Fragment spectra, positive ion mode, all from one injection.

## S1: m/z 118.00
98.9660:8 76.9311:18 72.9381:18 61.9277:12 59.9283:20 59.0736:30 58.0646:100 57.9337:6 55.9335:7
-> Reads as inorganic or metal-containing ion. This scan alone may not settle the call. (p = 0.78). Retention time: 16.6 min.

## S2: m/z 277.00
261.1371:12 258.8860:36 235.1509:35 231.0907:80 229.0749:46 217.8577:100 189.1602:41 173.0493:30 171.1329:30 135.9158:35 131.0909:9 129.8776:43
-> Reads as inorganic or metal-containing ion. This scan alone may not settle the call. (p = 0.78). Retention time: 16.6 min.

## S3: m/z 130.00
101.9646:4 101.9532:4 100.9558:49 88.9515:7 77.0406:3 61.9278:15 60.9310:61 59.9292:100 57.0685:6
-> Reads as inorganic or metal-containing ion. (p = 0.80). Retention time: 16.6 min.

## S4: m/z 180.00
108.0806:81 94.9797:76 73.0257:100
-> Reads as inorganic or metal-containing ion. This scan alone may not settle the call. (p = 0.78). Retention time: 16.6 min.

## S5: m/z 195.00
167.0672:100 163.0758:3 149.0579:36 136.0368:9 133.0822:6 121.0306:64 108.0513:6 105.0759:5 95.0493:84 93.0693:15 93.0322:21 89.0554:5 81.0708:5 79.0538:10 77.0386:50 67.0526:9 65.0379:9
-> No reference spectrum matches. No confident formula. Retention time: 16.6 min.

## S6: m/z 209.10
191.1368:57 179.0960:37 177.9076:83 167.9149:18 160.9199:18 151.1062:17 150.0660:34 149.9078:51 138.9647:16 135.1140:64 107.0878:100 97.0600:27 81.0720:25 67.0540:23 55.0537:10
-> Reads as inorganic or metal-containing ion. This scan alone may not settle the call. (p = 0.78). Retention time: 16.6 min.

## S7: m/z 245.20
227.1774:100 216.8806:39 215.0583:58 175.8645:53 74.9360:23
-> Reads as inorganic or metal-containing ion. This scan alone may not settle the call. (p = 0.78). Retention time: 16.6 min.

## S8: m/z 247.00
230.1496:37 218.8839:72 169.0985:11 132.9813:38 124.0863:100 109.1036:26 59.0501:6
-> Reads as inorganic or metal-containing ion. This scan alone may not settle the call. (p = 0.78). Retention time: 16.6 min.

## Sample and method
Organism: Mus musculus
Instrument: ABI Sciex 5600 TripleTOF
Genotype: wild type
Material: serum
Treatment: PCB126
Run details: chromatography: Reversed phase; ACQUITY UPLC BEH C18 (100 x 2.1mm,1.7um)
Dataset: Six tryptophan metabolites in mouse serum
